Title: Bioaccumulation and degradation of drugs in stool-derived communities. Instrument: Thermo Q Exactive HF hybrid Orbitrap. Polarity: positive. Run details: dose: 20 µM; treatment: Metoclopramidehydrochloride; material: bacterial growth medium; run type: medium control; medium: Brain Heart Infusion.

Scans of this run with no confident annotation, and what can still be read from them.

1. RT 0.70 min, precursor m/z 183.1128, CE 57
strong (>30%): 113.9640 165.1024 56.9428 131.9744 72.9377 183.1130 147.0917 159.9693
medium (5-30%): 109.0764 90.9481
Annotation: Composition C9H15N2O2+; not identified further. This scan alone may not settle the call. Much of the strong signal is not assigned to this ion. The spectrum may be mixed.

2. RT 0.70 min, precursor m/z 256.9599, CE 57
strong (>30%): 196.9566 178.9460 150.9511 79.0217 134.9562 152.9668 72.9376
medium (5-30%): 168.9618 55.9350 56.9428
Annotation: Reads as inorganic or metal-containing ion. Estimated probability 0.80.

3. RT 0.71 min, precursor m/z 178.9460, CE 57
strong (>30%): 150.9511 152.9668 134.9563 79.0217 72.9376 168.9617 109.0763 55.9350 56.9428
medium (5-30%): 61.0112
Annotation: Reads as inorganic or metal-containing ion. Estimated probability 0.80.

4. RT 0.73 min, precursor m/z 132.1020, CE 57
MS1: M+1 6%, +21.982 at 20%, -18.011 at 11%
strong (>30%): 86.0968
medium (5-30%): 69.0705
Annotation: Tentatively Isoleucine, CCC(C)C(N)C(=O)O or a related isomer (C6H13NO2, [M+H]+). Class: Carboxylic acids and derivatives. Estimated probability 0.53.
Fragment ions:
- 69.0705: C5H9+
- 86.0968: C5H12N+
Chance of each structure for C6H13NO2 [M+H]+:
- Isoleucine, CCC(C)C(N)C(=O)O 0.53
- Leucine, CC(C)CC(N)C(=O)O 0.09
- Norleucine, CCCCC(N)C(=O)O 0.03
- something else 0.35

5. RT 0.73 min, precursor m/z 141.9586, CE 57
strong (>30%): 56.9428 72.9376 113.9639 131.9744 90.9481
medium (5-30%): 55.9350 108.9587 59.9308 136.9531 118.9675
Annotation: Reads as inorganic or metal-containing ion. Estimated probability 0.80.

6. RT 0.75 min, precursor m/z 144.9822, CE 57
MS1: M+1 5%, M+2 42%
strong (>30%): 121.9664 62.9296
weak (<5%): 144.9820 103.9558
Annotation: Reads as inorganic or metal-containing ion. Estimated probability 0.80.

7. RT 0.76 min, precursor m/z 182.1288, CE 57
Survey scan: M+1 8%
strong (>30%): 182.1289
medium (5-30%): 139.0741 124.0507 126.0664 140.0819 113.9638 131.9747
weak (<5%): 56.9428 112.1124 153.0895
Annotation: C9H16N3O+; most likely C9H15N3O as [M+H]+. No structure assigned. Estimated probability 0.86.
Fragment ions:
- 112.1124: C7H14N+
- 124.0507: C5H6N3O+
- 126.0664: C5H8N3O+
- 139.0741: C6H9N3O+•
- 140.0819: C6H10N3O+
- 153.0895: C7H11N3O+•
- 182.1289: C9H16N3O+ precursor

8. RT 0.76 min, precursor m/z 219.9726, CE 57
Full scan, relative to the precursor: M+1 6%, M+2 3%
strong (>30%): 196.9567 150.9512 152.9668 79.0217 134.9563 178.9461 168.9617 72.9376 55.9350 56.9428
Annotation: Reads as inorganic or metal-containing ion. Estimated probability 0.80.

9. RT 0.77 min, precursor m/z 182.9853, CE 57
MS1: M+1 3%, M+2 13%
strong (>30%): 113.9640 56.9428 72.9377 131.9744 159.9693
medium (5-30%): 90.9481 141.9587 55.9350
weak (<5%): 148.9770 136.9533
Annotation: Reads as inorganic or metal-containing ion. Estimated probability 0.80.

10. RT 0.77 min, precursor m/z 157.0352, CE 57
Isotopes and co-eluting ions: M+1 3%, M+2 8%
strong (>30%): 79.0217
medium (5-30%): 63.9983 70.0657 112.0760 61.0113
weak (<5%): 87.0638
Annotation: The ion at 79.0217 would be the monomer if this is a proton-bound dimer. Formula: undetermined. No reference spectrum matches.

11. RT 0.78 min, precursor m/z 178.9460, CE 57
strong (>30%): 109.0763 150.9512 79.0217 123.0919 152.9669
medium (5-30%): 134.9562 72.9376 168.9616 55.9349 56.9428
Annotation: Probably not a sample metabolite as such: iron adduct ion, FeC3H7O3S+. Estimated probability 0.97. The spectrum may be mixed.

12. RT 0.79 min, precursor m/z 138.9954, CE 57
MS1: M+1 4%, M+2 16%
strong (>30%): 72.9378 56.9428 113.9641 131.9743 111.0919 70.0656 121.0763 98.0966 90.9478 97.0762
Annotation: Reads as inorganic or metal-containing ion. Estimated probability 0.80.

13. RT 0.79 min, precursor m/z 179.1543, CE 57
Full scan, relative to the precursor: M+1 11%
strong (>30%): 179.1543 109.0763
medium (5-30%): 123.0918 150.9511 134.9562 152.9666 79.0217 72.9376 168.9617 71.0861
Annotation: Ion formula probably C11H19N2+.

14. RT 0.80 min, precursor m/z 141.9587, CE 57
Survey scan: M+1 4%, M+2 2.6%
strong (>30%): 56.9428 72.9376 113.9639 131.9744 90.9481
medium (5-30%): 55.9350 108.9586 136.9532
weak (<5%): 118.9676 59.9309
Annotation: Reads as inorganic or metal-containing ion. Estimated probability 0.80.

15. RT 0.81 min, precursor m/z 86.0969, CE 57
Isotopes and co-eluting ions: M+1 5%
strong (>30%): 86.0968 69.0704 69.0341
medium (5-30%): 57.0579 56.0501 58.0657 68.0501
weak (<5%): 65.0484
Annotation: C5H12N+; most likely C5H11N as [M+H]+. No structure assigned. Estimated probability 0.79.
Fragment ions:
- 56.0501: C3H6N+
- 58.0657: C3H8N+
- 69.0704: C5H9+
- 86.0968: C5H12N+ precursor
Chance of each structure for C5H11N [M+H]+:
- pentan-2-imine, CCCC(C)=N 0.15
- Piperidine, C1CCNCC1 0.10
- something else 0.75

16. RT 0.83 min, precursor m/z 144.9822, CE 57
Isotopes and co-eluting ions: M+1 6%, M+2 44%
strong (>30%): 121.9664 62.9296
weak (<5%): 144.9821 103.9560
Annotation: Reads as inorganic or metal-containing ion. Estimated probability 0.80.

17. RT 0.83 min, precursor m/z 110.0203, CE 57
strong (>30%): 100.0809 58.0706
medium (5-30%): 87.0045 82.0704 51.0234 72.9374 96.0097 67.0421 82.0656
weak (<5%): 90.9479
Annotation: Probably not a sample metabolite as such: magnesium adduct ion, MgC2H4N3O+. This scan alone may not settle the call. Estimated probability 0.90.

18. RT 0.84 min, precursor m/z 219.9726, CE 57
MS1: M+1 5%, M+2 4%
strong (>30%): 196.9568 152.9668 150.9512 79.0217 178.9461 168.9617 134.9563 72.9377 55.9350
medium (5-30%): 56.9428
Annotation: Reads as inorganic or metal-containing ion. Estimated probability 0.80.

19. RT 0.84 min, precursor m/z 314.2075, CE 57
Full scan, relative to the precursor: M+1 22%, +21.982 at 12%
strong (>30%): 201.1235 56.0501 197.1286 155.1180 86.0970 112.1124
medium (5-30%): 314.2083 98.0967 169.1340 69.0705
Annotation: C15H28N3O4+; most likely C15H27N3O4 as [M+H]+. No structure assigned. Class: Carboxylic acids and derivatives. Estimated probability 0.78.
Fragment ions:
- 56.0501: C3H6N+
- 69.0705: C5H9+
- 86.0970: C5H12N+
- 98.0967: C6H12N+
- 112.1124: C7H14N+
- 155.1180: C8H15N2O+
- 169.1340: C9H17N2O+
- 197.1286: C10H17N2O2+
- 201.1235: C9H17N2O3+
- 314.2083: C15H28N3O4+ precursor

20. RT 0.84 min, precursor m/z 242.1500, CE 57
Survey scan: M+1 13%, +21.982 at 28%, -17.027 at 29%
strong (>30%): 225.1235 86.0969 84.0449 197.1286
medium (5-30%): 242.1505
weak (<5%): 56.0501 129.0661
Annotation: Tentatively CC(C)CC1NC(=O)C(CCC(N)=O)NC1=O or a related isomer (C11H19N3O3, [M+H]+). Class: Carboxylic acids and derivatives. Estimated probability 0.63.
Fragment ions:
- 56.0501: C3H6N+
- 84.0449: C4H6NO+
- 86.0969: C5H12N+
- 197.1286: C10H17N2O2+
- 225.1235: C11H17N2O3+
- 242.1505: C11H20N3O3+ precursor
Chance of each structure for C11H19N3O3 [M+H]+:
- CC(C)CC1NC(=O)C(CCC(N)=O)NC1=O 0.63
- 3-(5-butan-2-yl-3,6-dioxopiperazin-2-yl)propanamide, CCC(C)C1NC(=O)C(CCC(N)=O)NC1=O (in silico) 0.03
- something else 0.34

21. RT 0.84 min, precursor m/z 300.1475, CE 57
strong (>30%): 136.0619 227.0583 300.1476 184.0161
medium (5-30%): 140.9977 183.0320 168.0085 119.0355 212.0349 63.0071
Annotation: Best structure, with high confidence: Metoclopramide, CCN(CC)CCNC(=O)c1cc(Cl)c(N)cc1OC (C14H22ClN3O2, [M+H]+). Class: Benzene and substituted derivatives. Estimated probability 0.97. The spectrum may be mixed.
Fragment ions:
- 140.9977: C6H4ClNO+•
- 168.0085: C7H5ClN2O+•
- 183.0320: C8H8ClN2O+
- 184.0161: C8H7ClNO2+ from *C(=O)c1cc(Cl)c(N)cc1OC
- 227.0583: C10H12ClN2O2+ from *CCNC(=O)c1cc(Cl)c(N)cc1OC
- 300.1476: C14H23ClN3O2+ precursor
Chance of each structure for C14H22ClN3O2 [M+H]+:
- Metoclopramide, CCN(CC)CCNC(=O)c1cc(Cl)c(N)cc1OC 0.97
- something else 0.03

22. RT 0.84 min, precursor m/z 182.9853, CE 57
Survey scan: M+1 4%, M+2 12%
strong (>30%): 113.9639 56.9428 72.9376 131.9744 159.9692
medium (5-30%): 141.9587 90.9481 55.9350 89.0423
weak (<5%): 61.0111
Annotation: Reads as inorganic or metal-containing ion. Estimated probability 0.80.

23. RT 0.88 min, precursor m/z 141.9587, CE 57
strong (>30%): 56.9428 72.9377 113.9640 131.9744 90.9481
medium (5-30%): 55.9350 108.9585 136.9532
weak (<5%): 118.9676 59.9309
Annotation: Reads as inorganic or metal-containing ion. Estimated probability 0.80.

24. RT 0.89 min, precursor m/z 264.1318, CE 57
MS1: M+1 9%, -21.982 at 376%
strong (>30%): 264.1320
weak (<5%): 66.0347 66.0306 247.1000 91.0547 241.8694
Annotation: Tentatively CC(C)CC1NC(=O)C(CCC(N)=O)NC1=O or a related isomer (C11H19N3O3, [M+Na]+). Class: Carboxylic acids and derivatives. Another ion of the same compound would help confirm this. Estimated probability 0.59.
Fragment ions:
- 66.0306: C2H5NNa+
- 66.0347: C4H4N+
- 91.0547: C7H7+
- 264.1320: C11H19N3NaO3+ precursor

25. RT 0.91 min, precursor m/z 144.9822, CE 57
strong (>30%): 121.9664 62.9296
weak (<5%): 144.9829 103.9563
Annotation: Reads as inorganic or metal-containing ion. Estimated probability 0.80.

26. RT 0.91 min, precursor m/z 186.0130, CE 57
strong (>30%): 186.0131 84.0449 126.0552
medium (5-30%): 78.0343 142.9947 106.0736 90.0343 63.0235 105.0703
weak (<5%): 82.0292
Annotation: [M+H-H2O]+ of C8H8ClNO3; best candidate, uncertain: 4-Amino-5-chloro-2-methoxybenzoic acid, COc1cc(N)c(Cl)cc1C(=O)O. What was isolated is the M+2 isotope of that ion. Estimated probability 0.61. The spectrum may be mixed.

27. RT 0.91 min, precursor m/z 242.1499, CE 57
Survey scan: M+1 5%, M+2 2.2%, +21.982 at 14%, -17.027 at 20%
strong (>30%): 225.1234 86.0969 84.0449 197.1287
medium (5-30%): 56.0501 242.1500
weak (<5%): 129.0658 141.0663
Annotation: Tentatively CC(C)CC1NC(=O)C(CCC(N)=O)NC1=O or a related isomer (C11H19N3O3, [M+H]+). Class: Carboxylic acids and derivatives. Estimated probability 0.64.
Fragment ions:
- 56.0501: C3H6N+
- 84.0449: C4H6NO+
- 86.0969: C5H12N+
- 129.0658: C5H9N2O2+
- 197.1287: C10H17N2O2+
- 225.1234: C11H17N2O3+
- 242.1500: C11H20N3O3+ precursor
Chance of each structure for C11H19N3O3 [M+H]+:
- CC(C)CC1NC(=O)C(CCC(N)=O)NC1=O 0.64
- 3-(5-butan-2-yl-3,6-dioxopiperazin-2-yl)propanamide, CCC(C)C1NC(=O)C(CCC(N)=O)NC1=O (in silico) 0.03
- something else 0.33

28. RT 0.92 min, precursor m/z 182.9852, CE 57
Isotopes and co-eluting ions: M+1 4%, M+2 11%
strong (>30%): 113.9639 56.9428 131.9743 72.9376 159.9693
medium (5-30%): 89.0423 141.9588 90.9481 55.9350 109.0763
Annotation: Reads as inorganic or metal-containing ion. Estimated probability 0.80.

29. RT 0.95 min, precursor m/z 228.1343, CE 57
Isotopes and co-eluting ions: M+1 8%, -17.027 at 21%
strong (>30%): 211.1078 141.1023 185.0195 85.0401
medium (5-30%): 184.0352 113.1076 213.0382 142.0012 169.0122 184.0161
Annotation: C10H18N3O3+; most likely C10H17N3O3 as [M+H]+. No structure assigned. Class: Carboxylic acids and derivatives. Estimated probability 0.85.
Fragment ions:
- 85.0401: C3H5N2O+
- 113.1076: C6H13N2+
- 141.1023: C7H13N2O+
- 211.1078: C10H15N2O3+
Chance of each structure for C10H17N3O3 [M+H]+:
- Cordycedipeptide A, CCC(C)C1NC(=O)C(CC(N)=O)NC1=O 0.39
- CC(C)CC1NC(=O)C(CC(N)=O)NC1=O 0.20
- something else 0.41

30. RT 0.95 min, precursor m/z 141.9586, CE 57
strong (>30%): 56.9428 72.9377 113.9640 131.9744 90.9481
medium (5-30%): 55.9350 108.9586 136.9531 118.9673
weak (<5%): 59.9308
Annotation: Reads as inorganic or metal-containing ion. Estimated probability 0.80.

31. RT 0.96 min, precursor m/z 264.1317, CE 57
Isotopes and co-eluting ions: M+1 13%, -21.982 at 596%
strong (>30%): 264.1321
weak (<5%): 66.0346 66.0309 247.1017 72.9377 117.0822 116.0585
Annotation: Tentatively CC(C)CC1NC(=O)C(CCC(N)=O)NC1=O or a related isomer (C11H19N3O3, [M+Na]+). Class: Carboxylic acids and derivatives. Another ion of the same compound would help confirm this. Estimated probability 0.59.
Fragment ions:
- 66.0309: C2H5NNa+
- 66.0346: C4H4N+
- 264.1321: C11H19N3NaO3+ precursor

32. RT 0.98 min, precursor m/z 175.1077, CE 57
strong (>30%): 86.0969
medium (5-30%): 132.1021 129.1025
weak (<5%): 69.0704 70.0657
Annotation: Tentatively 2-(carbamoylamino)-3-methylpentanoic acid, CCC(C)C(NC(N)=O)C(=O)O or a related isomer (C7H14N2O3, [M+H]+). Class: Carboxylic acids and derivatives. Estimated probability 0.51.
Fragment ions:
- 69.0704: C5H9+
- 70.0657: C4H8N+
- 86.0969: C5H12N+
- 129.1025: C6H13N2O+
- 132.1021: C6H14NO2+
Chance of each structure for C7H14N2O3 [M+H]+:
- 2-(carbamoylamino)-3-methylpentanoic acid, CCC(C)C(NC(N)=O)C(=O)O 0.40
- CC(C)CC(NC(N)=O)C(=O)O 0.04
- something else 0.56

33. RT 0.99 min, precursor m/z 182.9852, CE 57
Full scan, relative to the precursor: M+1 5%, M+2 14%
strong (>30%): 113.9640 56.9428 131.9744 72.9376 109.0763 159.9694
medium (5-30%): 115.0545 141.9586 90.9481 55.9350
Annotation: Reads as inorganic or metal-containing ion. Estimated probability 0.80.

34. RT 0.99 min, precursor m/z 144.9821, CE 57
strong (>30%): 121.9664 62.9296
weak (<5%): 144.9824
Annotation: Reads as inorganic or metal-containing ion. Estimated probability 0.80.
